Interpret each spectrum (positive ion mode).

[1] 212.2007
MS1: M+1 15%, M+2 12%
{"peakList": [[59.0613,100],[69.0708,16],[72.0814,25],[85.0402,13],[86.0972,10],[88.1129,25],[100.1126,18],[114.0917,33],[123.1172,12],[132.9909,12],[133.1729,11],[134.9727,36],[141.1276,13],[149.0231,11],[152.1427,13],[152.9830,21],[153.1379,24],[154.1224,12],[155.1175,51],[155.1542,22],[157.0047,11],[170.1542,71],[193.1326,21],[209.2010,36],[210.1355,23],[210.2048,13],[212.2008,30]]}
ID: C13H26NO+; most likely C13H25NO as [M+H]+. No structure assigned. Some main peaks are unassigned, so the spectrum may be mixed. Eluted at 800 s. Collision energy 30.

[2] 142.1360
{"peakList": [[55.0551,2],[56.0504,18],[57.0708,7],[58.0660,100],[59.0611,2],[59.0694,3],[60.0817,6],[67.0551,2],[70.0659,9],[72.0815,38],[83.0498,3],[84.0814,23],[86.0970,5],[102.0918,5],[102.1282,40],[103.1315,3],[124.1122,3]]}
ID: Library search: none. No formula scored well. Low-mass fragments fit 86.0970 C5H12N+, 84.0814 C5H10N+, 72.0815 C4H10N+, 70.0659 C4H8N+. The spectrum may be mixed. Eluted at 801 s. Collision energy 30.

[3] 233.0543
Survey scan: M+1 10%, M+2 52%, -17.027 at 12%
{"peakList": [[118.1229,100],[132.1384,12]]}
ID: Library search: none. No formula scored well. Eluted at 801 s. Collision energy 30.

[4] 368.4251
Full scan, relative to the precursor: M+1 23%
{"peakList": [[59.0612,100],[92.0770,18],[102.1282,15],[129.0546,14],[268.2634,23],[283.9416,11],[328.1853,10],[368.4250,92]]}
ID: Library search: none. No formula scored well. Low-mass fragments fit 102.1282 C6H16N+, 59.0612 C2H7N2+. Eluted at 802 s. Collision energy 30.

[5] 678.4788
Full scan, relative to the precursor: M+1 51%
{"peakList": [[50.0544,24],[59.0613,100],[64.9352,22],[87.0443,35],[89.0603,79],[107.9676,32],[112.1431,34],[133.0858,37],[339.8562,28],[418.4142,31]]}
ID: Tentative composition C35H68NO11+. Eluted at 802 s. Collision energy 30.

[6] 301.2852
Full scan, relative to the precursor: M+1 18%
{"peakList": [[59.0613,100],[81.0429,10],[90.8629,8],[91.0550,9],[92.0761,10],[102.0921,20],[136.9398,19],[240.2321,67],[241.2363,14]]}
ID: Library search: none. No formula scored well. Low-mass fragments fit 102.0921 C5H12NO+, 91.0550 C7H7+. Eluted at 802 s. Collision energy 30.

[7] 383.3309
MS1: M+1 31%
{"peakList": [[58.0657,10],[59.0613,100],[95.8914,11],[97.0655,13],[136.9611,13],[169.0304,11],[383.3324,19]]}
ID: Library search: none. No formula scored well. Low-mass fragments fit 97.0655 C6H9O+, 58.0657 C3H8N+. Eluted at 802 s. Collision energy 30.

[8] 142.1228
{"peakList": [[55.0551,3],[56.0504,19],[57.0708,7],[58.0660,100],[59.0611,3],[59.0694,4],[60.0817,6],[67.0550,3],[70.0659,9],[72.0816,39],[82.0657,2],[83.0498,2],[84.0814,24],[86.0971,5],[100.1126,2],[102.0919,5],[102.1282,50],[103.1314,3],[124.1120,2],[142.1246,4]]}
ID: C8H16NO+; most likely C8H15NO as [M+H]+. No structure assigned. The spectrum may be mixed. Eluted at 802 s. Collision energy 30.
Peak assignments: m/z 56.0504 C3H6N+ loss of C5H10O; m/z 57.0708 C4H9+ loss of C4H7NO; m/z 58.0660 C3H8N+ loss of C5H8O; m/z 60.0817 C3H10N+ loss of C5H6O; m/z 70.0659 C4H8N+ loss of C4H8O; m/z 72.0816 C4H10N+ loss of C4H6O; m/z 84.0814 C5H10N+ loss of C3H6O; m/z 86.0971 C5H12N+ loss of C3H4O; m/z 102.0919 C5H12NO+ loss of C3H4; m/z 142.1246 C8H16NO+ (precursor)

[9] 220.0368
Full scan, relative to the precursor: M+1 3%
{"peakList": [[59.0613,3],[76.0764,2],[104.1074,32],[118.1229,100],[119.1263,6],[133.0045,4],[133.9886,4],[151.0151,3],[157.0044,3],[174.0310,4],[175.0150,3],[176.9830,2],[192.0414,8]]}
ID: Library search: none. No formula scored well. Eluted at 802 s. Collision energy 30.

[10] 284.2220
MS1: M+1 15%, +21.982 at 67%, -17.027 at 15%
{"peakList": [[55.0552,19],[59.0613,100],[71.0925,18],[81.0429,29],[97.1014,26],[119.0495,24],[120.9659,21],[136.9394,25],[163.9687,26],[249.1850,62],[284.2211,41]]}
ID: Ion formula C16H30NO3+; adduct and structure open. This scan alone may not settle the call. Eluted at 803 s. Collision energy 30.

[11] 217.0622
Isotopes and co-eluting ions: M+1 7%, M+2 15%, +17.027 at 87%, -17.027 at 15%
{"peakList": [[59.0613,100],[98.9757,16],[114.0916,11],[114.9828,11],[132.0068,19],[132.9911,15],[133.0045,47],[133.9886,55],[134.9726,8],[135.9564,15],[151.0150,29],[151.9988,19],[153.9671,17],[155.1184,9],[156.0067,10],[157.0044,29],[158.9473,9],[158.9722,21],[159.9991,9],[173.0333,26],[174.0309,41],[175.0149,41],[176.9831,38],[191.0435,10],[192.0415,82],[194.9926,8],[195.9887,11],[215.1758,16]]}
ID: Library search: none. No formula scored well. Losses from the precursor: C3H6 to 175.0149. Eluted at 804 s. Collision energy 30.

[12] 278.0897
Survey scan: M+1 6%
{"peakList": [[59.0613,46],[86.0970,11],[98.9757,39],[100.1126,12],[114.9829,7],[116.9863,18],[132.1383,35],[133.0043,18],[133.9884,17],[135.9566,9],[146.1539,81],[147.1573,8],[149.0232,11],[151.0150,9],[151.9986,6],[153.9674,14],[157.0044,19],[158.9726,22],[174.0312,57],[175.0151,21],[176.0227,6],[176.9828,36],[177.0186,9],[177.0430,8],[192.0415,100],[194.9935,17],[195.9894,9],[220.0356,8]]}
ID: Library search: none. No formula scored well. Low-mass fragments fit 100.1126 C6H14N+, 86.0970 C5H12N+. Eluted at 804 s. Collision energy 30.

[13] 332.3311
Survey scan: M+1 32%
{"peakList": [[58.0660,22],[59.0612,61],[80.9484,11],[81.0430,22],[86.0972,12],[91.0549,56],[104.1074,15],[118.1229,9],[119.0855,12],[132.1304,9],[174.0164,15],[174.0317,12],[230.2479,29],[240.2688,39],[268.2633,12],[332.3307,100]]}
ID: Ion formula C23H42N+; adduct and structure open. Eluted at 804 s. Collision energy 30.

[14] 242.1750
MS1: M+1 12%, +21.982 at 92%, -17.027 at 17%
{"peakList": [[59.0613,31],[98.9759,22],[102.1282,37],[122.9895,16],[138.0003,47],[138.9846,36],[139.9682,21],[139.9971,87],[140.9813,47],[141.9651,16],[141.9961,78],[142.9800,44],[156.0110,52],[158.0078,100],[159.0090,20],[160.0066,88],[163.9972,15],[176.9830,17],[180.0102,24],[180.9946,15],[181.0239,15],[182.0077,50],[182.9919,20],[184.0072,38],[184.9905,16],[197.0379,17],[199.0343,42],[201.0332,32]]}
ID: Tentative composition C13H24NO3+. This spectrum alone may not be enough to confirm it. Some main peaks are unassigned, so the spectrum may be mixed. Eluted at 804 s. Collision energy 30.

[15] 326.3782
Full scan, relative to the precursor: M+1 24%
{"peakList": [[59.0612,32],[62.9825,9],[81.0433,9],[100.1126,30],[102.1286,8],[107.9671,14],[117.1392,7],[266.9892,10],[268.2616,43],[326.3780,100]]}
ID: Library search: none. No formula scored well. Low-mass fragments fit 117.1392 C6H17N2+, 102.1286 C6H16N+, 100.1126 C6H14N+, 59.0612 C2H7N2+. Eluted at 804 s. Collision energy 30.

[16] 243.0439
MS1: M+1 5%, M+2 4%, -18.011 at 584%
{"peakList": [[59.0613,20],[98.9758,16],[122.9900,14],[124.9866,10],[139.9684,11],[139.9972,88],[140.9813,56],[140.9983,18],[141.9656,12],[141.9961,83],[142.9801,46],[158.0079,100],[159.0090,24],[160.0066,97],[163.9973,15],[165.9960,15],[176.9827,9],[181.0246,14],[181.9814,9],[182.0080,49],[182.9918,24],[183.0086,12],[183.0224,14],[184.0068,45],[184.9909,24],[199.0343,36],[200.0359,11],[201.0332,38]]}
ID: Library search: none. No formula scored well. Losses from the precursor: C2H2O to 201.0332. Eluted at 805 s. Collision energy 30.

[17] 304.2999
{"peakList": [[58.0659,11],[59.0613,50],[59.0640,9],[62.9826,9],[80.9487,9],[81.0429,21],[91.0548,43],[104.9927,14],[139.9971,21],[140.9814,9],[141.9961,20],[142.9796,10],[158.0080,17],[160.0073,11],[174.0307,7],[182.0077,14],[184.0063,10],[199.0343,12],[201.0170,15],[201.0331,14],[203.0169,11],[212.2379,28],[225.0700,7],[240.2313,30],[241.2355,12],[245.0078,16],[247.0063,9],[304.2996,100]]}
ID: Tentative composition C21H38N+. This scan alone may not settle the call. Some main peaks are unassigned, so the spectrum may be mixed. The spectrum may be mixed. Eluted at 805 s. Collision energy 30.

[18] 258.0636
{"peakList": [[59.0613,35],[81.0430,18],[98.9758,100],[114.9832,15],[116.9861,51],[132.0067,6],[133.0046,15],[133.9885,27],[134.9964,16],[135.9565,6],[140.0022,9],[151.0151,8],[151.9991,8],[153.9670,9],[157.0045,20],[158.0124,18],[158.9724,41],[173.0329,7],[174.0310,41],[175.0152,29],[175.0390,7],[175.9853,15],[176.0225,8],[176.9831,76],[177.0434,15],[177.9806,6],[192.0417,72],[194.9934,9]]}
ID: Probably not a sample metabolite as such: calcium adduct ion, CaC7H14N4O4+. The spectrum may be mixed. Eluted at 805 s. Collision energy 30.

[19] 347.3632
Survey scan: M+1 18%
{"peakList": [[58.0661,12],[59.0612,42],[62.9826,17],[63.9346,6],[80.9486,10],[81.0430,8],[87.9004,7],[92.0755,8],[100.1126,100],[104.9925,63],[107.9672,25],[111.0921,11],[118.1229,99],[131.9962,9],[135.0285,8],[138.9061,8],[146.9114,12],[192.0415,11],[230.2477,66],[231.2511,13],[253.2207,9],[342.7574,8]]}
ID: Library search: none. No formula scored well. Low-mass fragments fit 118.1229 C6H16NO+, 111.0921 C6H11N2+, 100.1126 C6H14N+, 59.0612 C2H7N2+. Eluted at 805 s. Collision energy 30.

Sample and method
Sample origin: Homo sapiens
Acquired on: Thermo Q Exactive Orbitrap
Strain: mobilized peripheral blood CD34+ cells
Material: cultured cells
Sample: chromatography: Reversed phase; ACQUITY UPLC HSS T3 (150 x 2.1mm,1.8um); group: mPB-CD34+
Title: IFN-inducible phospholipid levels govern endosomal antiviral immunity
